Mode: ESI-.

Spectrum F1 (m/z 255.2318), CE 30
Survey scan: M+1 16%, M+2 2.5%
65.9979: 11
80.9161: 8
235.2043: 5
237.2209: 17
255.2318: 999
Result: Ion C16H31O2-, likely [M-H]- of C16H32O2; structure open. It comes off at 0.8 min.

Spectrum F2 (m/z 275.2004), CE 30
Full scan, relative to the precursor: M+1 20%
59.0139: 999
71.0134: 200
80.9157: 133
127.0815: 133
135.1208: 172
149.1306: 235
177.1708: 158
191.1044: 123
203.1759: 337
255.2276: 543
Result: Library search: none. Formula: undetermined. Fragments with one fitting formula: 71.0134 C3H3O2-, 59.0139 C2H3O2-. It comes off at 0.8 min.

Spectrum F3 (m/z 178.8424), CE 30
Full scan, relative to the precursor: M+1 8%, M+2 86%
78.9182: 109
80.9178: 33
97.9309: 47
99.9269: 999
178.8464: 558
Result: Likely inorganic or metal-containing ion. (p = 0.80). It comes off at 0.9 min.

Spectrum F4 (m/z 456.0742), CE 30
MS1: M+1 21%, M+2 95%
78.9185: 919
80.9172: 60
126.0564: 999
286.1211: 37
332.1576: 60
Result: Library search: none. Formula candidates: C18H23BrN3O6- 0.10. It comes off at 0.9 min.

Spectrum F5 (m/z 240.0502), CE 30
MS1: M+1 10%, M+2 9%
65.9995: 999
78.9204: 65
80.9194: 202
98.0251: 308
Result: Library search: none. Formula candidates: C10H10NO6- 0.93. The first would be C10H11NO6 as [M-H]-. Under C10H10NO6-: fragments: 98.0251 C4H4NO2-, 65.9995 C3NO-. It comes off at 0.9 min.

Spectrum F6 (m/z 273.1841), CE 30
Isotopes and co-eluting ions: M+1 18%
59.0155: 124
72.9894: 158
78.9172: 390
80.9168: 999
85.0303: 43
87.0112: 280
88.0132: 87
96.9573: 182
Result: Ion formula probably C18H25O2-. Another ion of the same compound would help confirm this. Much of the strong signal is not assigned to this ion. It comes off at 0.9 min.

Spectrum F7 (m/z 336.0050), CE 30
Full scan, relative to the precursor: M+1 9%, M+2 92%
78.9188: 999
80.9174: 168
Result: Likely inorganic or metal-containing ion. This scan alone may not settle the call. (p = 0.78). It comes off at 0.9 min.

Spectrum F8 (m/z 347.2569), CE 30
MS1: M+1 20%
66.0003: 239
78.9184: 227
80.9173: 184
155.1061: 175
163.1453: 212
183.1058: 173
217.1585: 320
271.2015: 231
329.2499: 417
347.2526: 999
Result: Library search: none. Formula: undetermined. Mass differences fit H2O to 329.2499. It comes off at 0.9 min.

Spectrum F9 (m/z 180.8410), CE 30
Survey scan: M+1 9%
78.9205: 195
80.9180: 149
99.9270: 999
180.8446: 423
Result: Likely inorganic or metal-containing ion. (p = 0.80). It comes off at 0.9 min.

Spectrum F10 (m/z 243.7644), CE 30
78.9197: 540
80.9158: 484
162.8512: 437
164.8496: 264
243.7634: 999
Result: Likely inorganic or metal-containing ion. (p = 0.80). It comes off at 0.9 min.

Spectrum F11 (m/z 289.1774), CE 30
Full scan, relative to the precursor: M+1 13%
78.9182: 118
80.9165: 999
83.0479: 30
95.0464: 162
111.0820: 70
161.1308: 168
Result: Composition C18H25O3-; not identified further. This scan alone may not settle the call. Much of the strong signal is not assigned to this ion. It comes off at 0.9 min.

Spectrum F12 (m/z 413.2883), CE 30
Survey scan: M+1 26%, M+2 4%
211.1319: 183 = C12H19O3-
239.1642: 124 = C14H23O3- (loss of C9H18O3)
241.1808: 146 = C14H25O3- (loss of C9H16O3)
249.1838: 129 = C16H25O2- (loss of C7H16O4)
255.1566: 125 = C14H23O4- (loss of C9H18O2)
293.1750: 884
321.2418: 419 = C20H33O3- (loss of C3H8O3)
325.2010: 999 = C18H29O5- (loss of C5H12O)
345.2416: 296 = C22H33O3- (loss of CH8O3)
363.2515: 88 = C22H35O4- (loss of CH6O2)
Result: Ion formula probably C23H41O6-. (p = 0.59). It comes off at 0.9 min.

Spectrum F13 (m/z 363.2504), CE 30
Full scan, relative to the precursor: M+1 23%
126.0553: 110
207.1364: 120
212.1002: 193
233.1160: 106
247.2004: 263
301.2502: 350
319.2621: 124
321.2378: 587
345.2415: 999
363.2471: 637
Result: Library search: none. Formula candidates: C17H35N2O6- 0.71. The first would be C17H36N2O6 as [M-H]-. Under C17H35N2O6-: peaks explained: 345.2415 C17H33N2O5-, 321.2378 C15H33N2O5-, 319.2621 C16H35N2O4-, 301.2502 C16H33N2O3-, 247.2004 C12H27N2O3-, 233.1160 C9H17N2O5-, 207.1364 C8H19N2O4-, 126.0553 C6H8NO2-. Mass differences fit H2O to 345.2415, CO2 to 319.2621. It comes off at 0.9 min.

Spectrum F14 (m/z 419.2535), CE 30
78.9179: 53
80.9177: 110
112.0404: 31
167.0480: 86
283.2620: 999 = C18H35O2- (loss of C3H5O4P)
283.2872: 38
347.2586: 222
365.2495: 43 = C18H38O5P- (loss of C3H2O)
Result: Ion formula probably C21H40O6P-. (p = 0.67). It comes off at 0.9 min.
Candidates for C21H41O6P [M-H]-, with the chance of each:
CPA(18:0/0:0), CCCCCCCCCCCCCCCCCC(=O)OCC1COP(=O)(O)O1 46%
none of these 54%

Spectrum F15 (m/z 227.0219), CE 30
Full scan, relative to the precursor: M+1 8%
79.9586: 30
96.9610: 999 = HO4S- (loss of C6H10O3)
227.0249: 801 = C6H11O7S- precursor
Result: Ion C6H11O7S-, likely [M-H]- of C6H12O7S; structure open. (p = 0.88). It comes off at 0.9 min.

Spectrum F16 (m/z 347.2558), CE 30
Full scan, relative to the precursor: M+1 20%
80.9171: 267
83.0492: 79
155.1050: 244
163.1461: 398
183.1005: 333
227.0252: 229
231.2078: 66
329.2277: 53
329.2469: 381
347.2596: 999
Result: Ion formula probably C22H35O3-. This scan alone may not settle the call. It comes off at 0.9 min.

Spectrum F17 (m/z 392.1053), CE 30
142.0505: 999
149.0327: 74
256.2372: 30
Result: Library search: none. Formula: undetermined. The spectrum may be mixed. It comes off at 0.9 min.

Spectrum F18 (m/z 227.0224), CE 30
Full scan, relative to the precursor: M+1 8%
96.9611: 999 = HO4S- (loss of C6H10O3)
227.0251: 806 = C6H11O7S- precursor
Result: Ion C6H11O7S-, likely [M-H]- of C6H12O7S; structure open. (p = 0.88). It comes off at 0.9 min.

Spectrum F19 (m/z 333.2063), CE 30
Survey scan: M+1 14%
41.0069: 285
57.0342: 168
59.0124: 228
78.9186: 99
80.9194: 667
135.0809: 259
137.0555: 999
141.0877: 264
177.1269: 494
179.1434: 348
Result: Composition C20H29O4-; not identified further. This scan alone may not settle the call. Much of the strong signal is not assigned to this ion. It comes off at 0.9 min.

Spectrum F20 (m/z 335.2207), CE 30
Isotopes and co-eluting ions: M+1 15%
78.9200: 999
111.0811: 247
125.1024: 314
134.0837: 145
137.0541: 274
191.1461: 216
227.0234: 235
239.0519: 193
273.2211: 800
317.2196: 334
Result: Composition C20H31O4-; not identified further. This scan alone may not settle the call. Much of the strong signal is not assigned to this ion. It comes off at 0.9 min.

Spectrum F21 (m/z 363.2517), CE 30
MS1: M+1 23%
97.0302: 700 = C5H5O2-
153.1217: 450
179.1431: 999 = C12H19O- (loss of C10H16O3)
183.1013: 895 = C10H15O3- (loss of C12H20O)
195.1388: 462 = C12H19O2- (loss of C10H16O2)
197.1170: 882 = C11H17O3- (loss of C11H18O)
221.1508: 443
301.2495: 631 = C21H33O- (loss of CH2O3)
321.2360: 415
345.2484: 553
Result: Ion formula probably C22H35O4-. (p = 0.85). It comes off at 0.9 min.

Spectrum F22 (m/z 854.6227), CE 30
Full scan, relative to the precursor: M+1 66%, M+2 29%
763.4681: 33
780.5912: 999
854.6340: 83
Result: Ion C48H89NO9P-, likely [M+CH3COO]- of C46H86NO7P; structure open. Likely class: Glycerophospholipids. (p = 0.84). It comes off at 0.9 min.

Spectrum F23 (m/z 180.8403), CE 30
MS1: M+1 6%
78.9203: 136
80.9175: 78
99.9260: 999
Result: Likely inorganic or metal-containing ion. (p = 0.80). It comes off at 1.0 min.

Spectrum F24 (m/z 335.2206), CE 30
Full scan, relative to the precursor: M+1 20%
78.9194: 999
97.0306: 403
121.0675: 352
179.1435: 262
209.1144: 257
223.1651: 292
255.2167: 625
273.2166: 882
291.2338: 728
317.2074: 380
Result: Ion formula probably C20H31O4-. Much of the strong signal is not assigned to this ion. It comes off at 1.0 min.

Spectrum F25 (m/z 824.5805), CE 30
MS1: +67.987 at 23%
301.2146: 34
728.5558: 140 = C41H79NO7P- (loss of C5H4O2)
730.5687: 66
750.5413: 999 = C43H77NO7P- (loss of C3H6O2)
Result: A weak lead: PC O-36:5, C44H80NO7P, [M+CH3COO]-. (p = 0.53). It comes off at 1.0 min.

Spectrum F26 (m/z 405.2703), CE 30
78.9182: 10
78.9281: 7
78.9589: 54 = O3P-
80.9164: 12
405.2732: 999 = C21H42O5P- precursor
Result: Ion formula probably C21H42O5P-. This scan alone may not settle the call. (p = 0.77). It comes off at 1.0 min.

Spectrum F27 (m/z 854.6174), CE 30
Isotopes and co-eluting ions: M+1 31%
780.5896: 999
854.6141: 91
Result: Ion C48H89NO9P-, likely [M+CH3COO]- of C46H86NO7P; structure open. Likely class: Glycerophospholipids. This scan alone may not settle the call. (p = 0.78). It comes off at 1.0 min.

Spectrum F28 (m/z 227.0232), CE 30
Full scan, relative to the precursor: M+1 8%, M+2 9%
96.9604: 999 = HO4S- (loss of C6H10O3)
227.0239: 813 = C6H11O7S- precursor
Result: Ion C6H11O7S-, likely [M-H]- of C6H12O7S; structure open. (p = 0.88). It comes off at 1.0 min.

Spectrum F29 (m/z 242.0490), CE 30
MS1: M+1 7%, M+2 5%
61.9891: 320
78.9191: 347
79.9559: 286
80.9174: 64
80.9718: 96
96.9608: 184 = HO4S- (loss of C10H11N)
124.0073: 999 = C2H6NO3S- (loss of C8H6O)
162.8469: 136
227.0163: 80
242.0499: 83 = C10H12NO4S- precursor
Result: Ion formula probably C10H12NO4S-. Likely class: Benzene and substituted derivatives. (p = 0.85). It comes off at 1.0 min.

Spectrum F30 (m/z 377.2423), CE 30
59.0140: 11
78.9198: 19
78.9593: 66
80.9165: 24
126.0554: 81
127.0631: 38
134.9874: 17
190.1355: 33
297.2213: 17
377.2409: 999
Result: Composition C19H38O5P-; not identified further. This scan alone may not settle the call. It comes off at 1.0 min.

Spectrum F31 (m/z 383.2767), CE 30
78.9180: 48
347.2568: 999 = C22H35O3- (loss of 2 H2O)
365.2667: 115 = C22H37O4- (loss of H2O)
Result: Ion C22H39O5-, likely [M-H]- of C22H40O5; structure open. Likely class: Fatty Acyls. (p = 0.86) The spectrum may be mixed. It comes off at 1.0 min.
Candidates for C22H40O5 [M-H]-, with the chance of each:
CCCCC(C)CC(O)CCC1C(O)CC(=O)C1CCCCCCC(=O)O (in silico) 7%
CCCCC(C)(O)CC=CC1C(O)CC(=O)C1CCCCCCC(O)CO 3%
CCCCC(C)(C)C(O)CCC1C(O)CC(=O)C1CCCCCCC(=O)O (in silico) 3%
none of these 87%

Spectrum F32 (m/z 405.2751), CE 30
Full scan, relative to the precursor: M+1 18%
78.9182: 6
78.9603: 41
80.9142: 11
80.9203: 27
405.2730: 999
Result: Ion formula probably C21H42O5P-. It comes off at 1.0 min.

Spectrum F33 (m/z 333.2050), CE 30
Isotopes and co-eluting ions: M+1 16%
69.0336: 298 = C4H5O-
84.0228: 404
127.0760: 684 = C7H11O2-
135.0843: 385
137.0609: 646 = C8H9O2- (loss of C12H20O2)
147.0794: 802 = C10H11O- (loss of C10H18O3)
163.1105: 352
177.1309: 440
229.0161: 417
271.2106: 999
Result: Composition C20H29O4-; not identified further. (p = 0.95). It comes off at 1.0 min.
Candidates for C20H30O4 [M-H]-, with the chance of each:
8-J2-IsoP, CCCCCC1C(=O)C=CC1C=CC(O)CC=CCCCC(=O)O 5%
11-epi-8-A2-IsoP, CCCCCC1C=CC(=O)C1C=CC(O)CC=CCCCC(=O)O 3%
none of these 92%

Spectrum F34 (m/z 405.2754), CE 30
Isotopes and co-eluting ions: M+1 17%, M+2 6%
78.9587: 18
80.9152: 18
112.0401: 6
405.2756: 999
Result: Ion formula probably C21H42O5P-. It comes off at 1.0 min.

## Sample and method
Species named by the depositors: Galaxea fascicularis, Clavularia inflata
Instrument: ABI Sciex 6600 TripleTOF
Treatment: control (27 °C)
Material: whole coral holobiont
Time: 72 h
Method: HILIC, negative mode
This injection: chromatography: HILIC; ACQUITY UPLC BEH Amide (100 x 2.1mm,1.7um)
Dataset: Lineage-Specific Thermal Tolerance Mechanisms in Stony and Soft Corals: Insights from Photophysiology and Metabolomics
